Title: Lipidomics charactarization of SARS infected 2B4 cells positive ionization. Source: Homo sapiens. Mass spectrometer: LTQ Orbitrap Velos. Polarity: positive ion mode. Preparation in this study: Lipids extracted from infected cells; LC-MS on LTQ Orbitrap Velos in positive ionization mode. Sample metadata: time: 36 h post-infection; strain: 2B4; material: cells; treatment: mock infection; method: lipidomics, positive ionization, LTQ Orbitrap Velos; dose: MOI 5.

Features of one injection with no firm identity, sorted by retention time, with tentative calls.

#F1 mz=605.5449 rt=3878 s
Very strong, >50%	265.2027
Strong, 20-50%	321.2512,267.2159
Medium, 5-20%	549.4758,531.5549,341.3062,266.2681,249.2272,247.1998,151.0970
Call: Ion formula C39H73O4+; adduct and structure open. A better scan would help confirm this.

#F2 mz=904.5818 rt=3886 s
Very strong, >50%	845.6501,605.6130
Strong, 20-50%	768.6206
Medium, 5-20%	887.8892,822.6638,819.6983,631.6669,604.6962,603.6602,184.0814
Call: Best ion formula, uncertain: C47H87NO13P+. A better scan would help confirm this.

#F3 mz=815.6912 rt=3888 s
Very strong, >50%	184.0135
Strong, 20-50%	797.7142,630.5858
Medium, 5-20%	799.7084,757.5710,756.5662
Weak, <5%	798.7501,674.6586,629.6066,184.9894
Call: Likely the lipid SM 42:1;O2 (C47H95N2O6P, [M+H]+). A better scan would help confirm this. Estimated probability 0.72.
Peak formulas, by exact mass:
184.0135 C7H7NO3P+

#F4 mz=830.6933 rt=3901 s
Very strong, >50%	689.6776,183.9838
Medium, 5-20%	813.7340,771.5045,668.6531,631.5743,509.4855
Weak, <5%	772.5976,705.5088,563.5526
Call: Best ion formula, uncertain: C48H97NO7P+. Much of the strong signal is not assigned to this ion.

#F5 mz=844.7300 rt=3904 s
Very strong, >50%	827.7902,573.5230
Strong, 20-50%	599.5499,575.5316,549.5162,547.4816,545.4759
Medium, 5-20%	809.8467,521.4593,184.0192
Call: Best ion formula, uncertain: C53H98NO6+. A better scan would help confirm this.

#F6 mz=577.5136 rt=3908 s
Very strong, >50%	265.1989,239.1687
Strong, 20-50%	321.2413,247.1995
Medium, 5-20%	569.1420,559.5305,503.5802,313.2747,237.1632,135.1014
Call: Ion formula C37H69O4+; adduct and structure open. A better scan would help confirm this.

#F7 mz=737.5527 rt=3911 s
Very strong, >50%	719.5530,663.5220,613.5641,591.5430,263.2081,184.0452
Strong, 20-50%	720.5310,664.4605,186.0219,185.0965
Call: Best ion formula, uncertain: C42H78N2O6P+. A better scan would help confirm this.

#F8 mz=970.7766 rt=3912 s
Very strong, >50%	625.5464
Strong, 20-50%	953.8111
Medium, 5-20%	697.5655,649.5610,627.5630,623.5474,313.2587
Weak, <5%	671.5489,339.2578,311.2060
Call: Best ion formula, uncertain: C63H104NO6+. A better scan would help confirm this.

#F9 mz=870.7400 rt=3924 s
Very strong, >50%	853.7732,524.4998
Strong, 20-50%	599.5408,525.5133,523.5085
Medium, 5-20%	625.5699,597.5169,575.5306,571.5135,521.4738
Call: Best ion formula, uncertain: C55H98NO6+. What was isolated is the M+2 isotope of that ion.

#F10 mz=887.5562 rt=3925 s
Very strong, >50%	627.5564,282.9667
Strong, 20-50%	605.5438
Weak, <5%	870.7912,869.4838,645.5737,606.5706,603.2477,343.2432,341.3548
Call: Ion C45H85NaO13P+, likely [M+Na]+ of C45H85O13P; structure open. Class: Glycerophospholipids. A better scan would help confirm this. Estimated probability 0.93.
Peak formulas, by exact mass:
603.2477 C26H45NaO12P+
343.2432 C17H36NaO5+

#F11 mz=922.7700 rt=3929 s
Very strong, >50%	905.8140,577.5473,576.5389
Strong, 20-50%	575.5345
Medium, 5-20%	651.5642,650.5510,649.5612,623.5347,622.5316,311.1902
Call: Best ion formula, uncertain: C59H102NO6+. What was isolated is the M+2 isotope of that ion.

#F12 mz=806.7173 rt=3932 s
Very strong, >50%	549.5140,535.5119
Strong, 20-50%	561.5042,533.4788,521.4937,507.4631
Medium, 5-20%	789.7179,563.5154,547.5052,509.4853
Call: Best ion formula, uncertain: C50H96NO6+.

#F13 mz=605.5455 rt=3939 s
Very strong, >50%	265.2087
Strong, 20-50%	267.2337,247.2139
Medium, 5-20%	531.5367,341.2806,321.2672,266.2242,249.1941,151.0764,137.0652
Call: Best ion formula, uncertain: C39H73O4+.

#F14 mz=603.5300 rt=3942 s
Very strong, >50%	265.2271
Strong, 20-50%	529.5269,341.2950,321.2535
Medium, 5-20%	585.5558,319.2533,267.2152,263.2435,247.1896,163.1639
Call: Best ion formula, uncertain: C39H71O4+. A better scan would help confirm this.

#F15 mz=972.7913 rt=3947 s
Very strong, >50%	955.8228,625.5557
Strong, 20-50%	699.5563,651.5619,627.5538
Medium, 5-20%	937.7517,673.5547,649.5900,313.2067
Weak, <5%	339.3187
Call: Best ion formula, uncertain: C63H106NO6+. A better scan would help confirm this.

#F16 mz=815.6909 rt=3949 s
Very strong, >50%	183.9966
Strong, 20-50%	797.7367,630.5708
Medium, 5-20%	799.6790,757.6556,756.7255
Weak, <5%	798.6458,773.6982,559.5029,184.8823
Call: Best ion formula, uncertain: C47H96N2O6P+. A better scan would help confirm this. Much of the strong signal is not assigned to this ion.

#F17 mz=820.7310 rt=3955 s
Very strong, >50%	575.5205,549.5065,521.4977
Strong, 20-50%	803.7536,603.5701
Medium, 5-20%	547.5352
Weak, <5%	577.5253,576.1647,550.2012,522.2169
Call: Ion formula C51H98NO6+; adduct and structure open. A better scan would help confirm this.

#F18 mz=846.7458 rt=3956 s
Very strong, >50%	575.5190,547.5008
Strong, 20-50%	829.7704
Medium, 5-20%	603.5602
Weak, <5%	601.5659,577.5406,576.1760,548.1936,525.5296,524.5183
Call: Best ion formula, uncertain: C53H100NO6+.
Peak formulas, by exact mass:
575.5190 C34H71O6+

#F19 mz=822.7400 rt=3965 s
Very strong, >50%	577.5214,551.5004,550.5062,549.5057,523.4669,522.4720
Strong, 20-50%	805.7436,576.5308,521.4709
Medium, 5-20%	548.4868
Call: Best ion formula, uncertain: C51H98NO6+. What was isolated is the M+2 isotope of that ion.

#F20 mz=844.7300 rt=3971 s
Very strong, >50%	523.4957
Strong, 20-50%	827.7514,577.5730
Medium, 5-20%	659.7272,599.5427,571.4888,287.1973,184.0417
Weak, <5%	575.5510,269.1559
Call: Best ion formula, uncertain: C53H98NO6+. A better scan would help confirm this.

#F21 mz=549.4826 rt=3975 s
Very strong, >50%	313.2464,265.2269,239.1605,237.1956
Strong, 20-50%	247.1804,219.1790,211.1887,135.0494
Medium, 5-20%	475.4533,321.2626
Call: Ion formula C35H65O4+; adduct and structure open. A better scan would help confirm this.

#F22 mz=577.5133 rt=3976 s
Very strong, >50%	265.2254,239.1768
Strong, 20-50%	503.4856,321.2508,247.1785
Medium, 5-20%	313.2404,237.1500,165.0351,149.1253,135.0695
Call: Best ion formula, uncertain: C37H69O4+. A better scan would help confirm this.

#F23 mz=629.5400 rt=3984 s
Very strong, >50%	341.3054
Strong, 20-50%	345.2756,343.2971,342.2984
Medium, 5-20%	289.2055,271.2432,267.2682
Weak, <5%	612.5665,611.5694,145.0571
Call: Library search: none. Ranked ion formulas (unconfirmed): C36H73N2O6+ (53% of fragment height).

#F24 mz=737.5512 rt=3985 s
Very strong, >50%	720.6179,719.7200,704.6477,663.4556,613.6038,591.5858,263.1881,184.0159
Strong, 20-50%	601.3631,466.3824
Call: Best ion formula, uncertain: C42H78N2O6P+. A better scan would help confirm this.

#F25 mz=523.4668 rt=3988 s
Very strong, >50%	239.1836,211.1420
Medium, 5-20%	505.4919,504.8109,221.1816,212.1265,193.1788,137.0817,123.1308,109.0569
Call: Ion formula C33H63O4+; adduct and structure open. A better scan would help confirm this.

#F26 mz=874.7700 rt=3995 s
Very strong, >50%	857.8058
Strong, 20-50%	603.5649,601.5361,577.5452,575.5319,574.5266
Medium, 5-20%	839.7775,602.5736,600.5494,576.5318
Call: Best ion formula, uncertain: C55H102NO6+. What was isolated is the M+2 isotope of that ion.

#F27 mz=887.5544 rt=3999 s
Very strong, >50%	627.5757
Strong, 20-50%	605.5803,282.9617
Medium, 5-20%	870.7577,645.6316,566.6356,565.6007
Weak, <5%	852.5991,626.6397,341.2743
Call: Ion formula C45H85NaO13P+; adduct and structure open. A better scan would help confirm this.

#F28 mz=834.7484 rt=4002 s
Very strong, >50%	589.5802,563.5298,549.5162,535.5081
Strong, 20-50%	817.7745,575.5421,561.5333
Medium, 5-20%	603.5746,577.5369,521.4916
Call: Ion formula C52H100NO6+; adduct and structure open. A better scan would help confirm this.

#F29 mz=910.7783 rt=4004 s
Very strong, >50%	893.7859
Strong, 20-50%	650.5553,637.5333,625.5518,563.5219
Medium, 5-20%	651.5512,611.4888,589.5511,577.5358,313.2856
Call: Ion formula C58H104NO6+; adduct and structure open. A better scan would help confirm this.

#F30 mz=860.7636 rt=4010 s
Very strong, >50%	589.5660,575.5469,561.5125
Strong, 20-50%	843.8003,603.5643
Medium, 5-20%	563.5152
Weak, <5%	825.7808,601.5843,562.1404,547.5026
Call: Ion formula C54H102NO6+; adduct and structure open. A better scan would help confirm this.

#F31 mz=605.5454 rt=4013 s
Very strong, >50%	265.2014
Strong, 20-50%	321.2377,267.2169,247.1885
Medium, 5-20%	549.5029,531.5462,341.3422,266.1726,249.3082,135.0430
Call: Ion formula C39H73O4+; adduct and structure open. A better scan would help confirm this.

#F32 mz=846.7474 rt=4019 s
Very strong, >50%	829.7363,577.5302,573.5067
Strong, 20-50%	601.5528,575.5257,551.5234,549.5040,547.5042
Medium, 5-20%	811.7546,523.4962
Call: Best ion formula, uncertain: C53H100NO6+. A better scan would help confirm this.

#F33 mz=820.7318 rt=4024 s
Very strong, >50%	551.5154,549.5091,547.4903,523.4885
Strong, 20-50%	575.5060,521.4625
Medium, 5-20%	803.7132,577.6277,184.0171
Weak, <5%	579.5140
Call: Best ion formula, uncertain: C51H98NO6+.

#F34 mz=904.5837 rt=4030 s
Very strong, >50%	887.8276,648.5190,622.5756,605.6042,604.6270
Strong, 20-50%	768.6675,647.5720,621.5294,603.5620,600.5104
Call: Best ion formula, uncertain: C47H87NO13P+. A better scan would help confirm this. Estimated probability 0.72.
Peak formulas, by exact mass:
648.5190 C40H73O4P+•
647.5720 C45H75O2+
621.5294 C38H71NO5+•
